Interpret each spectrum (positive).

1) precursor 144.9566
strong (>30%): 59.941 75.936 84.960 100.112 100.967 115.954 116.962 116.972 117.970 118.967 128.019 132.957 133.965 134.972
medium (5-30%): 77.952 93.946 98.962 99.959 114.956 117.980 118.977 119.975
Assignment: Reads as inorganic or metal-containing ion. Elutes at 13 s.

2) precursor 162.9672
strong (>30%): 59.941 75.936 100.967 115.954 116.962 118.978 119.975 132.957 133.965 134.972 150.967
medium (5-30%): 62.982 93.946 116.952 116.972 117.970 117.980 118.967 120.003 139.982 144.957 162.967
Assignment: Reads as inorganic or metal-containing ion. Elutes at 14 s.

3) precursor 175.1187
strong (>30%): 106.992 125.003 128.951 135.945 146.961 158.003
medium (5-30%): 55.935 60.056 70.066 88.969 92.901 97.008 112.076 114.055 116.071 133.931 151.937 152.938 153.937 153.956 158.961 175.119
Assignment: Best ion formula, uncertain: C6H15N4O2+. Much of the strong signal is not assigned to this ion. Elutes at 15 s.

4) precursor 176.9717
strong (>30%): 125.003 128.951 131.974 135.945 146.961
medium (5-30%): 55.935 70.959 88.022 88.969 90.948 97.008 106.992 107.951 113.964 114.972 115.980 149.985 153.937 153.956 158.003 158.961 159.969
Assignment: Reads as inorganic or metal-containing ion. Elutes at 16 s.

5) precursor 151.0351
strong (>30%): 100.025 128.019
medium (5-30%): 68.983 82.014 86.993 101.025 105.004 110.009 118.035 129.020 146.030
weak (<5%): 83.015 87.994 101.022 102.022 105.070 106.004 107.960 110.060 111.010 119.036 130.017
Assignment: Probably not a sample metabolite as such: magnesium adduct ion, MgC5H7N2O2+. Elutes at 17 s.

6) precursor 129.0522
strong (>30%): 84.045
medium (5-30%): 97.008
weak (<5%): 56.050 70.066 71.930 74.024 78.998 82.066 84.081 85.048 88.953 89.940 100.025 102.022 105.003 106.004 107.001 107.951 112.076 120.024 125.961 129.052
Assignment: Best ion formula, uncertain: C4H10NaO3+. The call may need more than this one scan. Much of the strong signal is not assigned to this ion. Elutes at 18 s.

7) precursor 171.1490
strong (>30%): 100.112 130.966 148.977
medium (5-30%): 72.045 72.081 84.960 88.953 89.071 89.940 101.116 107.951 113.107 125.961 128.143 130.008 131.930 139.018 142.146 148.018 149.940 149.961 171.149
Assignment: Ion C9H19N2O+, likely [M+H]+ of C9H18N2O; structure open. Much of the strong signal is not assigned to this ion. Elutes at 19 s.

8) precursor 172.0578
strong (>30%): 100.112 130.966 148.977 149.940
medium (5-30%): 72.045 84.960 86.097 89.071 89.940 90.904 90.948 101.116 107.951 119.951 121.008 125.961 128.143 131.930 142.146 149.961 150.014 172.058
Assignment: Low-mass fragments fit 72.045 C3H6NO+. Elutes at 20 s.

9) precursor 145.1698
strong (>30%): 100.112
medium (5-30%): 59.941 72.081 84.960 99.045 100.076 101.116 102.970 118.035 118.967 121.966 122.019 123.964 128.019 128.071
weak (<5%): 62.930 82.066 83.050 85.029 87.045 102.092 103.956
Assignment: Ion C8H21N2+, likely [M+H]+ of C8H20N2; structure open. Much of the strong signal is not assigned to this ion. Elutes at 21 s.

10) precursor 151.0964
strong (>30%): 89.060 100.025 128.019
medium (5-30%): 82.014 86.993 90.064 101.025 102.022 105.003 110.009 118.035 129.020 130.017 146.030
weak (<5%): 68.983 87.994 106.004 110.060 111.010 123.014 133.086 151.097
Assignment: Likely Triethylene glycol, OCCOCCOCCO (C6H14O4, [M+H]+). Much of the strong signal is not assigned to this ion. Elutes at 23 s.

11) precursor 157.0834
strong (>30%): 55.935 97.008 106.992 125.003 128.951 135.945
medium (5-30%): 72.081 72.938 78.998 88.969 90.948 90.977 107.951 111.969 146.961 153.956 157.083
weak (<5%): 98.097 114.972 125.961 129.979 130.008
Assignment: Composition C6H14NaO3+; not identified further. Another ion of the same compound would help confirm this. Much of the strong signal is not assigned to this ion. Elutes at 23 s.

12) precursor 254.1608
strong (>30%): 195.113 [C10H15N2O2+ loss of CH5N3] 254.161 [C11H20N5O2+ precursor]
medium (5-30%): 167.118 [C9H15N2O+ loss of C2H5N3O] 194.128 [C10H16N3O+ loss of CH4N2O] 196.116 237.134 [C11H17N4O2+ loss of NH3]
weak (<5%): 55.074 59.974 70.066 73.010 74.873 80.948 90.977 98.060 125.071 [C6H9N2O+] 147.075 153.002 213.922 228.748
Assignment: Tentatively Verpacamide A, NC(N)=NCCCC1NC(=O)C2CCCN2C1=O or a related isomer (C11H19N5O2, [M+H]+). Class: Carboxylic acids and derivatives. Elutes at 24 s.
Structure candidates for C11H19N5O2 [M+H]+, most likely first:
  0.59 Verpacamide A, NC(N)=NCCCC1NC(=O)C2CCCN2C1=O
  0.41 not listed

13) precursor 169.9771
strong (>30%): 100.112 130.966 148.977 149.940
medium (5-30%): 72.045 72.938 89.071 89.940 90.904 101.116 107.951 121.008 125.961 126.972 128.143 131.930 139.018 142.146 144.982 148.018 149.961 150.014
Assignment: Probably not a sample metabolite as such: iron adduct ion, FeC4H6N2O2+. Elutes at 27 s.

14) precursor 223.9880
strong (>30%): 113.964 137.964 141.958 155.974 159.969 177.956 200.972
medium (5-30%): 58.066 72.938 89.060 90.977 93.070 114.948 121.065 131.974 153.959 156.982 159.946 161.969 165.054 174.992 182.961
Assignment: Reads as inorganic or metal-containing ion. Elutes at 27 s.

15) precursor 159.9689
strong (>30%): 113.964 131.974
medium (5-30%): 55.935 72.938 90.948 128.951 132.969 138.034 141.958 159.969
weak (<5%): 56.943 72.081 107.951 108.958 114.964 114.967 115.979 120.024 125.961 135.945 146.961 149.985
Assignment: Reads as inorganic or metal-containing ion. Elutes at 28 s.

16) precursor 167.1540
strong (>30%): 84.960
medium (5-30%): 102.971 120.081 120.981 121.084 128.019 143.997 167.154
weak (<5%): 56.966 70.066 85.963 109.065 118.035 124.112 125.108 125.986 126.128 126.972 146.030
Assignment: Best ion formula, uncertain: C10H19N2+. The call may need more than this one scan. Much of the strong signal is not assigned to this ion. Elutes at 29 s.

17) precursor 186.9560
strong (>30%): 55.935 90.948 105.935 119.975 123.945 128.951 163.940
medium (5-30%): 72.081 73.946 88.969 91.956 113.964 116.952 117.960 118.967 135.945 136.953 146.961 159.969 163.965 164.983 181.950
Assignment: Reads as inorganic or metal-containing ion. Elutes at 30 s.

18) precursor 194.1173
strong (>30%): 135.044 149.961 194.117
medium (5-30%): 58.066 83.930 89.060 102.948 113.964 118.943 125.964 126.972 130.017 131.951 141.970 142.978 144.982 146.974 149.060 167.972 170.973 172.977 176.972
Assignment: Composition C11H16NO2+; not identified further. A better scan would help confirm this. Elutes at 30 s.

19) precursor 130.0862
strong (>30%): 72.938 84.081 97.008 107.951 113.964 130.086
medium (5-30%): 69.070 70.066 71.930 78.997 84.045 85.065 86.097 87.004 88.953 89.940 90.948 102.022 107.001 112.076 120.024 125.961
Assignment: Best ion formula, uncertain: C6H12NO2+. Much of the strong signal is not assigned to this ion. Elutes at 31 s.

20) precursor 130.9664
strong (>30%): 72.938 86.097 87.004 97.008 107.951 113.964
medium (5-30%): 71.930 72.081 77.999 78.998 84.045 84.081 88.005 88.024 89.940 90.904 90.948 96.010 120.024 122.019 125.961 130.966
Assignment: Probably not a sample metabolite as such: iron adduct ion, FeC2H5NO2+. Elutes at 32 s.

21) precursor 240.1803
strong (>30%): 89.060 [C4H9O2+] 195.123 [C8H19O5+ loss of C2H7N]
medium (5-30%): 80.948 85.995 133.086 158.154 [C9H20NO+ loss of CH6O4] 176.029 196.082 196.126 218.971
weak (<5%): 52.030 55.051 107.071 [C4H11O3+]
Assignment: Likely 3,6,9,12-Tetraoxatetradecan-1-ol, CCOCCOCCOCCOCCO (C10H22O5, [M+NH4]+). Class: Organooxygen compounds. Elutes at 33 s.
Structure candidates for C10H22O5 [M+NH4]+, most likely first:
  0.71 3,6,9,12-Tetraoxatetradecan-1-ol, CCOCCOCCOCCOCCO
  0.29 not listed

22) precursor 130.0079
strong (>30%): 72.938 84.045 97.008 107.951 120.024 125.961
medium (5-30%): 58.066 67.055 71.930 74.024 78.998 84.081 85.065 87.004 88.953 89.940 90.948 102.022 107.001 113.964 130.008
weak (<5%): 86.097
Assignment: Not annotated. Elutes at 34 s.

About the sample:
MS platform: Q Exactive
Study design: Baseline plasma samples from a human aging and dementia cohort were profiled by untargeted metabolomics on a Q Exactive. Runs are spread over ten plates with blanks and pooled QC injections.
This injection: run type: blank
Title: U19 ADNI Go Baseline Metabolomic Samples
Keywords: plasma
MassIVE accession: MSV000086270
